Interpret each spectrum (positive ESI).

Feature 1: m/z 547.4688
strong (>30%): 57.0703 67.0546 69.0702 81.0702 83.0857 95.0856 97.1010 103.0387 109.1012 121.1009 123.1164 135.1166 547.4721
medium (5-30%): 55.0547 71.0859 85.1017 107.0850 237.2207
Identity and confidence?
Tentative composition C35H63O4+. It comes off at 1232 s.
Fragment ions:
m/z 547.4721 C35H63O4+ precursor
m/z 237.2207 C16H29O+
m/z 135.1166 C10H15+
m/z 123.1164 C9H15+
m/z 121.1009 C9H13+
m/z 109.1012 C8H13+
m/z 107.0850 C8H11+
m/z 103.0387 C4H7O3+
m/z 97.1010 C7H13+
m/z 95.0856 C7H11+
m/z 85.1017 C6H13+
m/z 83.0857 C6H11+
m/z 81.0702 C6H9+
m/z 71.0859 C5H11+
m/z 69.0702 C5H9+
m/z 67.0546 C5H7+
m/z 57.0703 C4H9+
m/z 55.0547 C4H7+

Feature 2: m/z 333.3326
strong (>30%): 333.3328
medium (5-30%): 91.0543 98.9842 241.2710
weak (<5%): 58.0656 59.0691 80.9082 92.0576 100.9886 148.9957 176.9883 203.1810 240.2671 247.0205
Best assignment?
The ion is C23H42N+. What was isolated is the M+1 isotope of that ion. It comes off at 1255 s.

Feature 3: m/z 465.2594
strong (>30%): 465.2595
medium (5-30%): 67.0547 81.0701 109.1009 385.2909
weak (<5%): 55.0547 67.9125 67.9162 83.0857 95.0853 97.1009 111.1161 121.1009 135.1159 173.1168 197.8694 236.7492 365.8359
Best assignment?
Tentatively CC(C)(C)CC(C)(C)c1ccc(OCCOCCOCCOCCOCCO)cc1 (C24H42O6, [M+K]+). This ion alone may not settle the call. (p = 0.66). It comes off at 1228 s.
Fragment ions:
m/z 465.2595 C24H42KO6+ precursor
m/z 173.1168 C9H17O3+
m/z 135.1159 C10H15+
m/z 121.1009 C9H13+
m/z 111.1161 C8H15+
m/z 109.1009 C8H13+
m/z 97.1009 C7H13+
m/z 95.0853 C7H11+
m/z 83.0857 C6H11+
m/z 81.0701 C6H9+
m/z 67.0547 C5H7+
m/z 55.0547 C4H7+

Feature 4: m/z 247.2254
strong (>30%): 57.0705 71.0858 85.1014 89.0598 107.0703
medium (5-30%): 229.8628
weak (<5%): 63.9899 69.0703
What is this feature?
[M+H]+ of C14H30O3; a weak lead is 2-(2-decoxyethoxy)ethanol, CCCCCCCCCCOCCOCCO or something close to it. Class: Organooxygen compounds. (p = 0.69). It comes off at 1221 s.
Fragment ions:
m/z 107.0703 C4H11O3+
m/z 85.1014 C6H13+
m/z 71.0858 C5H11+
m/z 69.0703 C5H9+
m/z 57.0705 C4H9+
Candidates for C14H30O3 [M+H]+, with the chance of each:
2-(2-decoxyethoxy)ethanol, CCCCCCCCCCOCCOCCO: 69%
none of these: 31%

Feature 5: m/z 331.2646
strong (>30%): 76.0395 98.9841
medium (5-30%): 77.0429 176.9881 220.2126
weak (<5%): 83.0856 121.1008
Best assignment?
Tentative composition C18H36NO4+. What was isolated is the M+1 isotope of that ion. It comes off at 1253 s.

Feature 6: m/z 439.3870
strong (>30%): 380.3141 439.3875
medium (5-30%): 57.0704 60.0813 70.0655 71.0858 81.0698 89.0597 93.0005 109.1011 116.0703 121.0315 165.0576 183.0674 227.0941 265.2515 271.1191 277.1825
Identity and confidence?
Tentative composition C26H51N2O3+. This ion alone may not settle the call. (p = 0.58). It comes off at 1259 s.
Fragment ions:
m/z 439.3875 C26H51N2O3+ precursor
m/z 380.3141 C23H42NO3+
m/z 265.2515 C18H33O+
m/z 116.0703 C5H10NO2+
m/z 109.1011 C8H13+
m/z 81.0698 C6H9+
m/z 71.0858 C5H11+
m/z 70.0655 C4H8N+
m/z 60.0813 C3H10N+
m/z 57.0704 C4H9+

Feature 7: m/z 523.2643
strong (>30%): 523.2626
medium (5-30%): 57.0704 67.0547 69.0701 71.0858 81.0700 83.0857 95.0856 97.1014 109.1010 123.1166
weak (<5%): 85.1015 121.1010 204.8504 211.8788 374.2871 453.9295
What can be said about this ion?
Ranked ion formulas (unconfirmed): C29H40NaO7+ (83% of fragment height); C31H39O7+ (83% of fragment height). Fragments with one fitting formula: 123.1166 C9H15+, 121.1010 C9H13+, 109.1010 C8H13+, 97.1014 C7H13+, 95.0856 C7H11+, 85.1015 C6H13+, 83.0857 C6H11+, 81.0700 C6H9+, 71.0858 C5H11+, 69.0701 C5H9+, 67.0547 C5H7+, 57.0704 C4H9+. It comes off at 1232 s.

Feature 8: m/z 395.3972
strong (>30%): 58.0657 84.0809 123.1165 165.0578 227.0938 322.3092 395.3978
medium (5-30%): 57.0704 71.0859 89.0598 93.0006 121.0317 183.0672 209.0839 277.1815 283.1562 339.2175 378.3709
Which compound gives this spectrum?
[M+H]+ of C25H50N2O; a weak lead is N-(2,2,6,6-tetramethylpiperidin-4-yl)hexadecanamide, CCCCCCCCCCCCCCCC(=O)NC1CC(C)(C)NC(C)(C)C1 or something close to it. (p = 0.52). It comes off at 1225 s.
Fragment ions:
m/z 395.3978 C25H51N2O+ precursor
m/z 322.3092 C21H40NO+
m/z 123.1165 C9H15+
m/z 84.0809 C5H10N+
m/z 71.0859 C5H11+
m/z 58.0657 C3H8N+
m/z 57.0704 C4H9+
Candidates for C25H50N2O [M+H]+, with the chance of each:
N-(2,2,6,6-tetramethylpiperidin-4-yl)hexadecanamide, CCCCCCCCCCCCCCCC(=O)NC1CC(C)(C)NC(C)(C)C1: 52%
none of these: 48%

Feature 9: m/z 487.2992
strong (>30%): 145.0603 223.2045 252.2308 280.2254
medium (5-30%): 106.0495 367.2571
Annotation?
C24H43N2O8+; most likely C24H42N2O8 as [M+H]+. No structure assigned. (p = 0.82). It comes off at 1224 s.
Fragment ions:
m/z 223.2045 C15H27O+
m/z 145.0603 C5H9N2O3+
m/z 106.0495 C3H8NO3+

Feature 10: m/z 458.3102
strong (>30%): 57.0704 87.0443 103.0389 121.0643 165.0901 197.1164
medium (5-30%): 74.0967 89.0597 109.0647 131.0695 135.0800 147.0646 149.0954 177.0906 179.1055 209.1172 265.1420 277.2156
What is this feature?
C24H44NO7+; most likely C24H40O7 as [M+NH4]+. No structure assigned. (p = 0.78). It comes off at 1233 s.
Fragment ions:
m/z 277.2156 C18H29O2+
m/z 209.1172 C12H17O3+
m/z 197.1164 C11H17O3+
m/z 179.1055 C11H15O2+
m/z 177.0906 C11H13O2+
m/z 165.0901 C10H13O2+
m/z 149.0954 C10H13O+
m/z 147.0646 C6H11O4+
m/z 135.0800 C9H11O+
m/z 131.0695 C6H11O3+
m/z 121.0643 C8H9O+
m/z 109.0647 C7H9O+
m/z 103.0389 C4H7O3+
m/z 87.0443 C4H7O2+
m/z 57.0704 C4H9+
Candidates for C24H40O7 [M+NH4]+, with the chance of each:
CC(C)(C)CC(C)(C)c1ccc(OCCOCCOCCOCCOCC(=O)O)cc1 (in silico): 9%
CCCCCC(C)(C)c1ccc(OCCOCCOCCOCCOCC(=O)O)cc1: 7%
none of these: 84%

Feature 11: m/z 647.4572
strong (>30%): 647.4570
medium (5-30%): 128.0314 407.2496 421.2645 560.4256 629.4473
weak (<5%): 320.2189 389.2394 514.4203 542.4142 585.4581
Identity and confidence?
C35H64N2NaO7+; most likely C35H64N2O7 as [M+Na]+. No structure assigned. Class: Carboxylic acids and derivatives. (p = 0.99). It comes off at 1249 s.
Fragment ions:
m/z 647.4570 C35H64N2NaO7+ precursor
m/z 629.4473 C35H62N2NaO6+
m/z 585.4581 C34H62N2NaO4+
m/z 407.2496 C20H36N2NaO5+
m/z 389.2394 C20H34N2NaO4+
m/z 320.2189 C17H31NNaO3+
m/z 128.0314 C3H7NNaO3+
Candidates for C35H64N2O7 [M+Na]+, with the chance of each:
CCCCC=CCCCCCCCC(=O)OC(CCCCCCCC)CCCCCCC(=O)NCC(=O)NC(CO)C(=O)O: 18%
CC(C)CCCCCCCC=CCCC(=O)OC(CCCCCCCCCC(C)C)CC(=O)NCC(=O)NC(CO)C(=O)O (in silico): 9%
CCCCCC=CCCCCCCCC(=O)OC(CCCCCCC)CCCCCCC(=O)NCC(=O)NC(CO)C(=O)O: 5%
none of these: 68%

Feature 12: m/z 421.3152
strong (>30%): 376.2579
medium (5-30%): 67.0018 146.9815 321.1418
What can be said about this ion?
Ranked ion formulas (unconfirmed): C23H41N4O3+ (38% of fragment height). It comes off at 1235 s.

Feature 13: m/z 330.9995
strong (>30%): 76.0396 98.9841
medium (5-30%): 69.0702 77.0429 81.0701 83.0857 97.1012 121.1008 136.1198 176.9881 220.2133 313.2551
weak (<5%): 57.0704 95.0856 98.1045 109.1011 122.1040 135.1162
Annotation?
Fragments with one fitting formula: 121.1008 C9H13+, 97.1012 C7H13+, 83.0857 C6H11+, 81.0701 C6H9+, 76.0396 C2H6NO2+, 69.0702 C5H9+. It comes off at 1233 s.

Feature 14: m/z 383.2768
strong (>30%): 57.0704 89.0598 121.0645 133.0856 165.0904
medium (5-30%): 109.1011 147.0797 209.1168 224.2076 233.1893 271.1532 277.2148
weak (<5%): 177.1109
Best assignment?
[M+H]+ of C22H38O5, probably Triton X-45(n=4), CC(C)(C)CC(C)(C)c1ccc(OCCOCCOCCOCCO)cc1. Class: Benzene and substituted derivatives. (p = 0.76). It comes off at 1229 s.
Fragment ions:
m/z 277.2148 C18H29O2+ (*CCOCCOc1ccc(C(C)(C)CC(C)(C)C)cc1)
m/z 271.1532 C14H23O5+ (*c1ccc(OCCOCCOCCOCCO)cc1)
m/z 233.1893 C16H25O+ (*CCOc1ccc(C(C)(C)CC(C)(C)C)cc1)
m/z 209.1168 C12H17O3+
m/z 165.0904 C10H13O2+
m/z 147.0797 C10H11O+
m/z 121.0645 C8H9O+
m/z 109.1011 C8H13+
m/z 57.0704 C4H9+ (*C(C)(C)C)
Candidates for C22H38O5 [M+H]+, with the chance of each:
Triton X-45(n=4), CC(C)(C)CC(C)(C)c1ccc(OCCOCCOCCOCCO)cc1: 76%
none of these: 24%

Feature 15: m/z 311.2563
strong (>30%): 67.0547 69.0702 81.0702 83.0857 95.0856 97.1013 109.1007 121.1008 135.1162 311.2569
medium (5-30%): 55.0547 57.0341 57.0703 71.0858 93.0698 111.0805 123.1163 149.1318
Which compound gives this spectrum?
Tentatively the lipid MG 16:1 (C19H36O4, [M+H-H2O]+). (p = 0.53). It comes off at 1241 s.
Fragment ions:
m/z 311.2569 C19H35O3+ precursor
m/z 149.1318 C11H17+
m/z 135.1162 C10H15+
m/z 123.1163 C9H15+
m/z 121.1008 C9H13+
m/z 111.0805 C7H11O+
m/z 109.1007 C8H13+
m/z 97.1013 C7H13+
m/z 95.0856 C7H11+
m/z 93.0698 C7H9+
m/z 83.0857 C6H11+
m/z 81.0702 C6H9+
m/z 71.0858 C5H11+
m/z 69.0702 C5H9+
m/z 67.0547 C5H7+
m/z 57.0703 C4H9+
m/z 57.0341 C3H5O+
m/z 55.0547 C4H7+

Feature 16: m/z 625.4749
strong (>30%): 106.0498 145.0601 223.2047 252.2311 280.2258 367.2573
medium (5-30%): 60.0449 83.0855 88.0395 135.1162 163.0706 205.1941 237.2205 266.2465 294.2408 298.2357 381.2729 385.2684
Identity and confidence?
C35H65N2O7+; most likely C35H64N2O7 as [M+H]+. No structure assigned. Class: Carboxylic acids and derivatives. (p = 0.99). It comes off at 1232 s.
Fragment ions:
m/z 385.2684 C20H37N2O5+
m/z 381.2729 C21H37N2O4+
m/z 367.2573 C20H35N2O4+
m/z 280.2258 C17H30NO2+
m/z 252.2311 C16H30NO+
m/z 237.2205 C16H29O+
m/z 223.2047 C15H27O+
m/z 205.1941 C15H25+
m/z 163.0706 C5H11N2O4+
m/z 145.0601 C5H9N2O3+
m/z 135.1162 C10H15+
m/z 106.0498 C3H8NO3+
m/z 88.0395 C3H6NO2+
m/z 83.0855 C6H11+
m/z 60.0449 C2H6NO+
Candidates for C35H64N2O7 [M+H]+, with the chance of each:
CC(C)CCCCCCCC=CCCC(=O)OC(CCCCCCCCCC(C)C)CC(=O)NCC(=O)NC(CO)C(=O)O (in silico): 6%
CCCCCC=CCCCCCCCC(=O)OC(CCCCCCC)CCCCCCC(=O)NCC(=O)NC(CO)C(=O)O: 5%
none of these: 89%

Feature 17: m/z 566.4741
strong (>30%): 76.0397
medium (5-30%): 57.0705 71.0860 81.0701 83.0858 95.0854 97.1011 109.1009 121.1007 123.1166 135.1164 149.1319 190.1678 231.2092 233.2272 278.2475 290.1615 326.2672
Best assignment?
[M+H]+ of C34H63NO5; a weak lead is CCCCCC=CCCCCCCCC(=O)OC(CCCCCCCC)CCCCCCCC(=O)NCC(=O)O or something close to it. Class: Carboxylic acids and derivatives. (p = 0.51). It comes off at 1234 s.
Fragment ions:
m/z 278.2475 C18H32NO+
m/z 149.1319 C11H17+
m/z 135.1164 C10H15+
m/z 123.1166 C9H15+
m/z 121.1007 C9H13+
m/z 109.1009 C8H13+
m/z 97.1011 C7H13+
m/z 95.0854 C7H11+
m/z 83.0858 C6H11+
m/z 81.0701 C6H9+
m/z 76.0397 C2H6NO2+
m/z 71.0860 C5H11+
m/z 57.0705 C4H9+
Candidates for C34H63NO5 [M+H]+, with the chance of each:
CC(C)CCCCCCCC=CCCC(=O)OC(CCCCCCCCCCCC(C)C)CC(=O)NCC(=O)O: 21%
CCCCCC=CCCCCCCCC(=O)OC(CCCCCCCC)CCCCCCCC(=O)NCC(=O)O: 7%
2-[8-[(Z)-hexadec-9-enoyl]oxyhexadecanoylamino]acetic acid, CCCCCCC=CCCCCCCCC(=O)OC(CCCCCCCC)CCCCCCC(=O)NCC(=O)O: 3%
none of these: 69%

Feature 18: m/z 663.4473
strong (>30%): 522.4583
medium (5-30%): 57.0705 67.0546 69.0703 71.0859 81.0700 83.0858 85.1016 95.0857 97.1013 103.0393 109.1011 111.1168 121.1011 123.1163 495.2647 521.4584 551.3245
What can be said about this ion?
The ion is C42H64O4P+. (p = 0.98). It comes off at 1217 s.
Fragment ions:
m/z 495.2647 C30H40O4P+
m/z 123.1163 C9H15+
m/z 121.1011 C9H13+
m/z 111.1168 C8H15+
m/z 109.1011 C8H13+
m/z 97.1013 C7H13+
m/z 95.0857 C7H11+
m/z 85.1016 C6H13+
m/z 83.0858 C6H11+
m/z 81.0700 C6H9+
m/z 71.0859 C5H11+
m/z 69.0703 C5H9+
m/z 67.0546 C5H7+
m/z 57.0705 C4H9+

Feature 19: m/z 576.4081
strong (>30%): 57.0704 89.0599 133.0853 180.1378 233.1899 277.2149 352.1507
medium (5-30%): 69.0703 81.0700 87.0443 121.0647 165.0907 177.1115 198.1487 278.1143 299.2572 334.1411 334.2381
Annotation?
Tentative composition C30H58NO9+. (p = 0.78). It comes off at 1235 s.
Fragment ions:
m/z 299.2572 C18H35O3+
m/z 278.1143 C15H18O5+•
m/z 277.2149 C18H29O2+
m/z 233.1899 C16H25O+
m/z 198.1487 C11H20NO2+
m/z 180.1378 C11H18NO+
m/z 177.1115 C8H17O4+
m/z 165.0907 C10H13O2+
m/z 133.0853 C6H13O3+
m/z 121.0647 C8H9O+
m/z 89.0599 C4H9O2+
m/z 87.0443 C4H7O2+
m/z 81.0700 C6H9+
m/z 69.0703 C5H9+
m/z 57.0704 C4H9+

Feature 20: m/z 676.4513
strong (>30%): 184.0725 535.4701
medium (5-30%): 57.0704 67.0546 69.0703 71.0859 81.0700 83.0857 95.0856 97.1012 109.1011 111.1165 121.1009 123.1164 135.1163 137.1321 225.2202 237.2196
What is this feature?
Ranked ion formulas (unconfirmed): C35H67NO9P+ (96% of fragment height). Under C35H67NO9P+: main product ions: 535.4701 C34H63O4+, 225.2202 C15H29O+, 184.0725 C5H15NO4P+, 137.1321 C10H17+, 135.1163 C10H15+, 123.1164 C9H15+, 121.1009 C9H13+, 111.1165 C8H15+, 109.1011 C8H13+, 97.1012 C7H13+, 95.0856 C7H11+, 83.0857 C6H11+, 81.0700 C6H9+, 71.0859 C5H11+, 69.0703 C5H9+, 67.0546 C5H7+, 57.0704 C4H9+. It comes off at 1245 s.

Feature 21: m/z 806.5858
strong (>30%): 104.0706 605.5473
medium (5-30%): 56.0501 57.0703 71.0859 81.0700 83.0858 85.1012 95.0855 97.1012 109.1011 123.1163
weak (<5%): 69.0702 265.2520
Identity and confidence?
Tentatively the lipid PS 37:0 (C43H84NO10P, [M+H]+). (p = 0.54). It comes off at 1226 s.
Fragment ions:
m/z 605.5473 C39H73O4+
m/z 265.2520 C18H33O+
m/z 123.1163 C9H15+
m/z 109.1011 C8H13+
m/z 104.0706 C4H10NO2+
m/z 97.1012 C7H13+
m/z 95.0855 C7H11+
m/z 85.1012 C6H13+
m/z 83.0858 C6H11+
m/z 81.0700 C6H9+
m/z 71.0859 C5H11+
m/z 69.0702 C5H9+
m/z 57.0703 C4H9+
m/z 56.0501 C3H6N+

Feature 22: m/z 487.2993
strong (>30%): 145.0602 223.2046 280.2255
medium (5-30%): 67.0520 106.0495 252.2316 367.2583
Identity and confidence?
C24H43N2O8+; most likely C24H42N2O8 as [M+H]+. No structure assigned. (p = 0.81). It comes off at 1261 s.
Fragment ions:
m/z 367.2583 C20H35N2O4+
m/z 252.2316 C16H30NO+
m/z 223.2046 C15H27O+
m/z 145.0602 C5H9N2O3+
m/z 106.0495 C3H8NO3+

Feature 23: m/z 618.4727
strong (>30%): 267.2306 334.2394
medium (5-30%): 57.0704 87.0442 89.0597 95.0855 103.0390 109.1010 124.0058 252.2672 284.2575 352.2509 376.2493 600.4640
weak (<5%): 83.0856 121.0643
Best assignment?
C34H68NO6S+; most likely C34H67NO6S as [M+H]+. No structure assigned. Class: Fatty Acyls. (p = 0.91). It comes off at 1218 s.
Fragment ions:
m/z 600.4640 C34H66NO5S+
m/z 352.2509 C17H38NO4S+
m/z 334.2394 C17H36NO3S+
m/z 284.2575 C17H34NO2+
m/z 267.2306 C17H31O2+
m/z 124.0058 C2H6NO3S+
m/z 121.0643 C8H9O+
m/z 109.1010 C8H13+
m/z 103.0390 C4H7O3+
m/z 95.0855 C7H11+
m/z 87.0442 C4H7O2+
m/z 83.0856 C6H11+
m/z 57.0704 C4H9+
Candidates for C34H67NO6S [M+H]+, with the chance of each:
CC(C)CCCCCCCCCCCC(=O)CC(=O)NC(CS(=O)(=O)O)C(O)CCCCCCCCCCCC(C)C (in silico): 10%
none of these: 90%

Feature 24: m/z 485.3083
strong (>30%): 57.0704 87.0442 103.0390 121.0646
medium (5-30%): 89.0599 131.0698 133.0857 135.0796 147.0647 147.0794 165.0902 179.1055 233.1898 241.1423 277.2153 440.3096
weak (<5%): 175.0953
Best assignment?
[M+H]+ of C26H44O8; a weak lead is CCCCCCCCc1ccc(OCCOCCOCCOCCOCCOCC(=O)O)cc1 or something close to it. (p = 0.51). It comes off at 1230 s.
Fragment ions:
m/z 277.2153 C18H29O2+
m/z 241.1423 C13H21O4+
m/z 233.1898 C16H25O+
m/z 179.1055 C11H15O2+
m/z 165.0902 C10H13O2+
m/z 147.0794 C10H11O+
m/z 147.0647 C6H11O4+
m/z 135.0796 C9H11O+
m/z 133.0857 C6H13O3+
m/z 131.0698 C6H11O3+
m/z 121.0646 C8H9O+
m/z 103.0390 C4H7O3+
m/z 89.0599 C4H9O2+
m/z 87.0442 C4H7O2+
m/z 57.0704 C4H9+
Candidates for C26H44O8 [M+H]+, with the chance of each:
CC(C)(C)CC(C)(C)c1ccc(OCCOCCOCCOCCOCCOCC(=O)O)cc1: 30%
CCCCCCCCc1ccc(OCCOCCOCCOCCOCCOCC(=O)O)cc1: 29%
none of these: 41%

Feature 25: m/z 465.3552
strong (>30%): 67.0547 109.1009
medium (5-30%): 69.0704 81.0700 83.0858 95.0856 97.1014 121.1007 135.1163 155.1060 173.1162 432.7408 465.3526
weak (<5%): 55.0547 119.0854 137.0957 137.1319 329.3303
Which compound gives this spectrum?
Ranked ion formulas (unconfirmed): C28H49O5+ (82% of fragment height). The first would be C28H48O5 as [M+H]+. Under C28H49O5+: fragment formulas: 173.1162 C9H17O3+, 155.1060 C9H15O2+, 137.1319 C10H17+, 137.0957 C9H13O+, 135.1163 C10H15+, 121.1007 C9H13+, 119.0854 C9H11+, 109.1009 C8H13+, 97.1014 C7H13+, 95.0856 C7H11+, 83.0858 C6H11+, 81.0700 C6H9+, 69.0704 C5H9+, 67.0547 C5H7+, 55.0547 C4H7+. It comes off at 1248 s.

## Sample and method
Sample origin: Polaribacter dokdonensis
Instrument: Q Exactive Plus
Preparation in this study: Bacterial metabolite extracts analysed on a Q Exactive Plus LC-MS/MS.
Setting: Wadden Sea isolate
Material: bacterial metabolite extract
Title: microbeMASST submission MPI Bremen
Keywords: Bacteria, Metabolite extract
